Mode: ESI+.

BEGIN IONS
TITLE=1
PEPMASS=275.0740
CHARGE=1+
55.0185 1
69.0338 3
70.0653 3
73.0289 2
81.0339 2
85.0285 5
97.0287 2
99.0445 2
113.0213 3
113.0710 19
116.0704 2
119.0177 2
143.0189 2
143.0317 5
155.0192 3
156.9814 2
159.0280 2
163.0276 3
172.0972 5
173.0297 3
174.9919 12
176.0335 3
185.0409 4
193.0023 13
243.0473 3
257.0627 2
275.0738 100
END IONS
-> Losses from the precursor: H2O to 257.0627, CH4O to 243.0473, C5H8O4 to 143.0317, C6H10O5 to 113.0213. Small ions: 116.0704 C5H10NO2+, 113.0710 C5H9N2O+, 99.0445 C5H7O2+, 97.0287 C5H5O2+, 85.0285 C4H5O2+, 81.0339 C5H5O+, 73.0289 C3H5O2+, 70.0653 C4H8N+, 69.0338 C4H5O+. RT 22 s.

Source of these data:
MS platform: Q Exactive
Study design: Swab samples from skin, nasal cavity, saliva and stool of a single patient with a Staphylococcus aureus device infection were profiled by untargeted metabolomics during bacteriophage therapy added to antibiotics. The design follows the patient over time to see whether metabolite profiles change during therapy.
Sample: run type: blank
Study: Bacteriophage
